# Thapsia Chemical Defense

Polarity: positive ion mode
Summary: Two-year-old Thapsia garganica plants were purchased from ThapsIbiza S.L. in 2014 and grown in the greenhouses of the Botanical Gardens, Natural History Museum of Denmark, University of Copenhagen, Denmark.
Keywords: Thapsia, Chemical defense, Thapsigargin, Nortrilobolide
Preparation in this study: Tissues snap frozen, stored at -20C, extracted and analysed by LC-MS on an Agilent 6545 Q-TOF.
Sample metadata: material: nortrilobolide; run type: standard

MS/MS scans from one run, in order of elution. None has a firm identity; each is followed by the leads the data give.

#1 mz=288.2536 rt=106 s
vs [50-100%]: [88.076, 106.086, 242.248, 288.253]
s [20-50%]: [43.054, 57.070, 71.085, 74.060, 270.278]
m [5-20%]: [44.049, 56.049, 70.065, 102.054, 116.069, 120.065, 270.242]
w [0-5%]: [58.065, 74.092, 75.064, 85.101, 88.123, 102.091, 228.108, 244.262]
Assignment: Neutral losses: H2O to 270.242, CH2O2 to 242.248. Assigned ions: 242.248 C15H32NO+, 106.086 C4H12NO2+, 88.076 C4H10NO+, 74.060 C3H8NO+, 71.085 C5H11+, 57.070 C4H9+. Ion C16H34NO3+, likely [M+H]+ of C16H33NO3; structure open.
Candidates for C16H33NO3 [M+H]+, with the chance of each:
- 0.25 2-[dodecyl(2-hydroxyethyl)amino]acetic acid, CCCCCCCCCCCCN(CCO)CC(=O)O
- 0.75 none of these

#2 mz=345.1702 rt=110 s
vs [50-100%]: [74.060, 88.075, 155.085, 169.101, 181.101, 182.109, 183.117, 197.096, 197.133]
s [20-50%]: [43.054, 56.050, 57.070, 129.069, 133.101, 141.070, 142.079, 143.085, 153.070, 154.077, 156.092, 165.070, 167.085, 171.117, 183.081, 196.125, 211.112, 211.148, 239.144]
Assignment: Likely calcium adduct ion: CaC17H27N3O2+.

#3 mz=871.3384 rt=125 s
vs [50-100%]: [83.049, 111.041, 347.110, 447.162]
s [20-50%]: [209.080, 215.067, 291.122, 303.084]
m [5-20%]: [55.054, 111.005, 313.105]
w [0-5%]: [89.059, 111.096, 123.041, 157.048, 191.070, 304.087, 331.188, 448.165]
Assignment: Main product ions: 291.122 C16H19O5+, 215.067 C11H12NaO3+, 209.080 C11H13O4+, 111.041 C4H8NaO2+, 111.005 C3H4NaO3+, 83.049 C5H7O+. Best ion formula, uncertain: C42H56NaO18+.

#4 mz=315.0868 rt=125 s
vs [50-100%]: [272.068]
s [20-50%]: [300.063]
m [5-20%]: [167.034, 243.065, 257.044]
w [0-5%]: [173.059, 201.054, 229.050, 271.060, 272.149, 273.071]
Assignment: [M+H]+ of C17H14O6; best candidate, uncertain: Pilloin, COc1cc(O)c2c(=O)cc(-c3ccc(OC)c(O)c3)oc2c1.
Candidates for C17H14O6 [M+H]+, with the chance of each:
- 0.66 Pilloin, COc1cc(O)c2c(=O)cc(-c3ccc(OC)c(O)c3)oc2c1
- 0.08 Velutin, COc1cc(O)c2c(=O)cc(-c3ccc(O)c(OC)c3)oc2c1
- 0.26 none of these

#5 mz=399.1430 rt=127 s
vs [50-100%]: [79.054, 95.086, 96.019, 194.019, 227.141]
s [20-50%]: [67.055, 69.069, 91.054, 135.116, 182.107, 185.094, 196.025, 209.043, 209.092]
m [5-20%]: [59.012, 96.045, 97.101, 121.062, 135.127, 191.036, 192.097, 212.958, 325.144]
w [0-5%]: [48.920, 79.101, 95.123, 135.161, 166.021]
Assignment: Neutral losses: C2H2O3 to 325.144. Peaks explained: 227.141 C16H19O+, 135.116 C10H15+, 95.086 C7H11+, 79.054 C6H7+. Best ion formula, uncertain: C22H23O7+.

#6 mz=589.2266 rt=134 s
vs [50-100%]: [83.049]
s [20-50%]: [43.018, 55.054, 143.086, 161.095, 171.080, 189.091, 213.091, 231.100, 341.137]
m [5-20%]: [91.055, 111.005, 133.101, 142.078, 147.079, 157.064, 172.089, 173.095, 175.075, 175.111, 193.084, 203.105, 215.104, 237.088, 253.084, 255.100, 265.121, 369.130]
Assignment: Low-mass fragments fit 143.086 C11H11+, 55.054 C4H7+, 43.018 C2H3O+. Formula: undetermined. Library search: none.

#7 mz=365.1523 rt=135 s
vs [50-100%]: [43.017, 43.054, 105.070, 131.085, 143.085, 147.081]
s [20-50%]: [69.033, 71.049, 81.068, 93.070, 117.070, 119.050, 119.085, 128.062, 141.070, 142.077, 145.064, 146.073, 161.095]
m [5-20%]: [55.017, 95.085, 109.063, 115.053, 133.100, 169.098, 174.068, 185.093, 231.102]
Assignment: Ranked ion formulas (unconfirmed): C26H21O2+ 0.51; C12H26N2NaO9+ 0.10. Under C26H21O2+: main product ions: 143.085 C11H11+, 43.017 C2H3O+. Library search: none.

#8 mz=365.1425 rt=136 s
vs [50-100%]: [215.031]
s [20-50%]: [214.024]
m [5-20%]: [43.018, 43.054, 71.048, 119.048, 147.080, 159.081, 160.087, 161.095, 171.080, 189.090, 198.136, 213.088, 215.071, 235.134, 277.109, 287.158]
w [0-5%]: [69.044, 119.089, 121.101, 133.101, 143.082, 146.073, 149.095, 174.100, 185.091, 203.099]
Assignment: Low-mass fragments fit 43.054 C3H7+, 43.018 C2H3O+. Formula: undetermined. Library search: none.

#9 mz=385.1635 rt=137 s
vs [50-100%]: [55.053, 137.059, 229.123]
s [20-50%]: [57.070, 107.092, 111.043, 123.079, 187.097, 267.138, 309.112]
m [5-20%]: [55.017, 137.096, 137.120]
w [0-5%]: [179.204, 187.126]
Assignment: Best ion formula, uncertain: C20H26NaO6+. A better scan would help confirm this.

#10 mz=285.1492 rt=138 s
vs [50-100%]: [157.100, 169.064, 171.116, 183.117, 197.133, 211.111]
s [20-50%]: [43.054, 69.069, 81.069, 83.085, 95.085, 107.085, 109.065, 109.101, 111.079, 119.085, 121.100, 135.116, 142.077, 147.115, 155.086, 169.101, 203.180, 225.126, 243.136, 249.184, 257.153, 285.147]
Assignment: Neutral losses: CO to 257.153. Assigned ions: 197.133 C15H17+, 183.117 C14H15+, 169.064 C12H9O+. Best ion formula, uncertain: C18H21O3+.

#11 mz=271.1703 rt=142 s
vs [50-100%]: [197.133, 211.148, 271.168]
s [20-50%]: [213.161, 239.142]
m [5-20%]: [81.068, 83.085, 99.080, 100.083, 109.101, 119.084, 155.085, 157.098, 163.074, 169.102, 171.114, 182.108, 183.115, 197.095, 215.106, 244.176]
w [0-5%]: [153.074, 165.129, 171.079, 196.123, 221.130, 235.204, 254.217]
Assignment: Neutral losses: C2H4O2 to 211.148. Best ion formula, uncertain: C18H23O2+.

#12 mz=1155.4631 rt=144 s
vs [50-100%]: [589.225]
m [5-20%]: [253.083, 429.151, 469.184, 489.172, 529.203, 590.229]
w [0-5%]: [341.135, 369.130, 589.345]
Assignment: Best ion formula, uncertain: C56H76NaO24+. Some main peaks are unassigned, so the spectrum may be mixed.

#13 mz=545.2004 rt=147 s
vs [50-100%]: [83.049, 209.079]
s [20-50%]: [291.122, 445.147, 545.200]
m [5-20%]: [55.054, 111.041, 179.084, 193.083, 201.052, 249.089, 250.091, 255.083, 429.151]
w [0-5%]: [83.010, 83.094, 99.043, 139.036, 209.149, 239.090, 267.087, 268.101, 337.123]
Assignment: Fragment formulas: 209.079 C9H14NaO4+, 83.049 C5H7O+. Tentatively CC=C(C)C(=O)OC(c1cc(OC)c2c(c1)OCO2)C(C)OC(=O)C(C)(O)C(C)OC(=O)C1(C)OC1C or a related isomer (C26H34O11, [M+Na]+). Likely class: Benzodioxoles.
Candidates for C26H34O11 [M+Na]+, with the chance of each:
- 0.43 CC=C(C)C(=O)OC(c1cc(OC)c2c(c1)OCO2)C(C)OC(=O)C(C)(O)C(C)OC(=O)C1(C)OC1C
- 0.06 COc1cc(C(OC(=O)C(C)(O)C(C)OC(=O)C=C(C)C)C(C)OC(=O)C2(C)OC2C)cc2c1OCO2
- 0.05 CC=C(C)C(=O)OC(C)C(C)(O)C(=O)OC(c1cc(OC)c2c(c1)OCO2)C(C)OC(=O)C1(C)OC1C
- 0.46 none of these

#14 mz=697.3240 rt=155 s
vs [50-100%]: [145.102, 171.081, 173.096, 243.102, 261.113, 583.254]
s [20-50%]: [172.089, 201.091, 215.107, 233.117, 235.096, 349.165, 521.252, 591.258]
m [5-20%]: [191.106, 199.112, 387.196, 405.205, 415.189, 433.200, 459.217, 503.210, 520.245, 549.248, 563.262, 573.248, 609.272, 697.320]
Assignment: Low-mass fragments fit 145.102 C11H13+. Ranked ion formulas (unconfirmed): C38H49O12+ 0.13. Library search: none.

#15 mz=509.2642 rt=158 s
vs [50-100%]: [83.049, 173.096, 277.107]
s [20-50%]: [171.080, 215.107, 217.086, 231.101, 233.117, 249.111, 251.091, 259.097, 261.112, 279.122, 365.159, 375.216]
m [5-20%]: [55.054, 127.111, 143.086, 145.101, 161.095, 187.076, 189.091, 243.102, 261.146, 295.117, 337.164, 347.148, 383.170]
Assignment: Low-mass fragments fit 145.101 C11H13+, 143.086 C11H11+, 55.054 C4H7+. Ranked ion formulas (unconfirmed): C27H42O7P+ 0.15; C29H37N2O6+ 0.13. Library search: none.

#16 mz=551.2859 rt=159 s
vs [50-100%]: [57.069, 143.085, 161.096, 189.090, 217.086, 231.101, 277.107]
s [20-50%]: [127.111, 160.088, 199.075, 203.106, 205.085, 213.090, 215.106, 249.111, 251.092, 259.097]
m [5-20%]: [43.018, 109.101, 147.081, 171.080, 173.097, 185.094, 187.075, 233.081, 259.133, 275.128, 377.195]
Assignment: Peaks explained: 231.101 C14H15O3+, 189.090 C12H13O2+. Ion C29H43O10+, likely [M+H]+ of C29H42O10; structure open.
Candidates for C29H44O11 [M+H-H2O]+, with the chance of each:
- 0.11 CCCCCCCC(=O)OC1C(O)C(C)=C2C1C(C)(OC(C)=O)CC(OC(=O)CCC)C1(O)C2OC(=O)C1(C)O
- 0.89 none of these

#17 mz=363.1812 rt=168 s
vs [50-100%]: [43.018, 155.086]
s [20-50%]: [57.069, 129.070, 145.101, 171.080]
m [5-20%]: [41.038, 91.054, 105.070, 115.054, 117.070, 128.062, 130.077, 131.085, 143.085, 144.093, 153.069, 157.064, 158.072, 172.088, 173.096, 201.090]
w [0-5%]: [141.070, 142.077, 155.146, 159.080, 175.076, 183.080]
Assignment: Fragments: 155.086 C12H11+, 145.101 C11H13+, 43.018 C2H3O+. Ion C20H27O6+, likely [M+H]+ of C20H26O6; structure open.

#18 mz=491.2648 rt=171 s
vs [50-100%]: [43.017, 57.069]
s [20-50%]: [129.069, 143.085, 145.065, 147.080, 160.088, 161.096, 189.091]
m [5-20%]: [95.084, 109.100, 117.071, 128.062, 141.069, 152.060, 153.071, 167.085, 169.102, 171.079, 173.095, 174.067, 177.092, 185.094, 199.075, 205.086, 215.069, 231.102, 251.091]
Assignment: Main product ions: 189.091 C12H13O2+, 161.096 C11H13O+, 147.080 C10H11O+, 143.085 C11H11+, 57.069 C4H9+, 43.017 C2H3O+. Ion C27H39O8+, likely [M+H]+ of C27H38O8; structure open.

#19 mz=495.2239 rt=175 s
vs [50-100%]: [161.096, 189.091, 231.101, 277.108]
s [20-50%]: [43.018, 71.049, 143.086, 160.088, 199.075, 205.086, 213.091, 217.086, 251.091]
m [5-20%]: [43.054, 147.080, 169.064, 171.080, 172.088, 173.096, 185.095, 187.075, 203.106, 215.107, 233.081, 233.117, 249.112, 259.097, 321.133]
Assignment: Low-mass fragments fit 143.086 C11H11+, 43.054 C3H7+, 43.018 C2H3O+. Ranked ion formulas (unconfirmed): C25H35O10+ 0.24. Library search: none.
